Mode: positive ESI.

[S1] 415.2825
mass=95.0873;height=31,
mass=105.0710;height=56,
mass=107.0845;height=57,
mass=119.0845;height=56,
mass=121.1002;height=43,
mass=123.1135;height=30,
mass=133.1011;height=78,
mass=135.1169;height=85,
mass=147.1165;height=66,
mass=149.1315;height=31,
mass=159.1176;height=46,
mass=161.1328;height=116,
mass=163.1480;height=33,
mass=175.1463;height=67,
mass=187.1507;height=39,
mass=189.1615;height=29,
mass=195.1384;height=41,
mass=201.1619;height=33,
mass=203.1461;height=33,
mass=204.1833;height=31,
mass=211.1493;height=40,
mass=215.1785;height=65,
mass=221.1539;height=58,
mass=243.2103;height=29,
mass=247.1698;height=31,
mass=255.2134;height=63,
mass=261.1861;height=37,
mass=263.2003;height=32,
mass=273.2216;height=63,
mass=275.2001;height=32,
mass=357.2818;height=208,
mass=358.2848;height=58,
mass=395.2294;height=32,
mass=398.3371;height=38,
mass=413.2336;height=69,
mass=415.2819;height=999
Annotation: Composition C24H40NaO4+; not identified further. Likely class: Steroids and steroid derivatives. Confidence 1.00. Retention 6.8 min.
Fragment ions: 119.0845 C9H11+; 121.1002 C9H13+; 133.1011 C10H13+; 135.1169 C10H15+; 147.1165 C11H15+; 149.1315 C11H17+; 159.1176 C12H15+; 161.1328 C12H17+; 163.1480 C12H19+; 195.1384 C12H19O2+; 211.1493 C16H19+; 215.1785 C16H23+; 221.1539 C14H21O2+; 243.2103 C18H27+; 247.1698 C16H23O2+; 261.1861 C17H25O2+; 263.2003 C17H27O2+; 273.2216 C19H29O+; 275.2001 C18H27O2+; 415.2819 C24H40NaO4+ (precursor)

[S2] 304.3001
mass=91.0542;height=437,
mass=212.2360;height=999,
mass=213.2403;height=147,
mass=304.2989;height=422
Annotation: Composition C21H38N+; not identified further. A better scan would help confirm this. Retention 6.8 min.

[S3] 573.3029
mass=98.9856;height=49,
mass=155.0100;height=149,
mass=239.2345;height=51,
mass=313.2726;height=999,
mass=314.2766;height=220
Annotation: Probably LPI 16:0, C25H49O12P, as [M+H]+. Confidence 0.90. Retention 6.9 min.
Fragment ions: 155.0100 C3H8O5P+; 313.2726 C19H37O3+

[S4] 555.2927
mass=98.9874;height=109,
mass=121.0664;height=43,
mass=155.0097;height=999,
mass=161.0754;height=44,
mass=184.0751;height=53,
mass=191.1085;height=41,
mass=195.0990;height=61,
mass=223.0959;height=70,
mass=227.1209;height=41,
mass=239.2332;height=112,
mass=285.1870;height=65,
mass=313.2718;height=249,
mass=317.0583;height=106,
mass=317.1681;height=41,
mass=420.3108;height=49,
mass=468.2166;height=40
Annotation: Probably LPI 16:0, C25H49O12P, as [M+H-H2O]+. A better scan would help confirm this. Confidence 0.70. Retention 6.9 min.
Fragment ions: 155.0097 C3H8O5P+; 223.0959 C12H15O4+

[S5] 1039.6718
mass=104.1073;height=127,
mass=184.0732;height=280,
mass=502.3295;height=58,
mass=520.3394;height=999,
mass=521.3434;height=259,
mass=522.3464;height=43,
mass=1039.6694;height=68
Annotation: Best ion formula, uncertain: C52H101N2O14P2+. Some main peaks are unassigned, so the spectrum may be mixed. Retention 6.9 min.

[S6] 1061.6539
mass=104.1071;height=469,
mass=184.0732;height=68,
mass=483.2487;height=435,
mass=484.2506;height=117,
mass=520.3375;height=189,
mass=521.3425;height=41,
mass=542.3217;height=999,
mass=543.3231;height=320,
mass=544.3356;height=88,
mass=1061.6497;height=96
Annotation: Best ion formula, uncertain: C52H100N2NaO14P2+. Some main peaks are unassigned, so the spectrum may be mixed. Retention 6.9 min.

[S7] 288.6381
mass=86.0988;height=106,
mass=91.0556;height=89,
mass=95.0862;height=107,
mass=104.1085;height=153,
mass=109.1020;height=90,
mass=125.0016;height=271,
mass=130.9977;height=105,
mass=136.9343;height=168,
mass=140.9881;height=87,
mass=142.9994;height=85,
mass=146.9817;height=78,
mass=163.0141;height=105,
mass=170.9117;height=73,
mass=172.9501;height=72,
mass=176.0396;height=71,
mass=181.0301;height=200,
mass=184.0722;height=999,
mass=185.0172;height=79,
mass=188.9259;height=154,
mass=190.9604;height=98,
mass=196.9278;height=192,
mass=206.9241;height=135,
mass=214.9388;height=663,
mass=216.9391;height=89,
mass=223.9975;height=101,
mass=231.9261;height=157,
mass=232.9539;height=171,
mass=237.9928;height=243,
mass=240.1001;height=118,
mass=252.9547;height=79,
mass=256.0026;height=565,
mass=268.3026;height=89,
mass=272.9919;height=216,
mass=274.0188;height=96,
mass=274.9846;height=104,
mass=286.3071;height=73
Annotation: Unassigned. Retention 6.9 min.

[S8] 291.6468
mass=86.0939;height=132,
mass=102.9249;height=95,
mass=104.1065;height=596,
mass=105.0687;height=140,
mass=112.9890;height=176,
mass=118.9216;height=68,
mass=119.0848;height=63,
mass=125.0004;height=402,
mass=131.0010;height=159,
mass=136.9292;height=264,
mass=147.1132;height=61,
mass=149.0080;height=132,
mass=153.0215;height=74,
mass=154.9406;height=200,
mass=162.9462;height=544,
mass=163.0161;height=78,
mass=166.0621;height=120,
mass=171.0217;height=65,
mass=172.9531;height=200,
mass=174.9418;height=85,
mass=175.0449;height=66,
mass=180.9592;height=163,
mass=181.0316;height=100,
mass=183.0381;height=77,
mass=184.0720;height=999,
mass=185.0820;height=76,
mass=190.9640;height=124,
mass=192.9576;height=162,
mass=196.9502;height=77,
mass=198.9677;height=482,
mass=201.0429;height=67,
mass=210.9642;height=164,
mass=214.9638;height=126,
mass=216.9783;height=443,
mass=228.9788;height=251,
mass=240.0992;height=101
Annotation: Unknown. Retention 7.0 min.

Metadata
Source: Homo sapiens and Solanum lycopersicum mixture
Mass spectrometer: maXis
Serum percent: 40
Extract: 70/30 methanol/water, SPE Oasis HLB
Material: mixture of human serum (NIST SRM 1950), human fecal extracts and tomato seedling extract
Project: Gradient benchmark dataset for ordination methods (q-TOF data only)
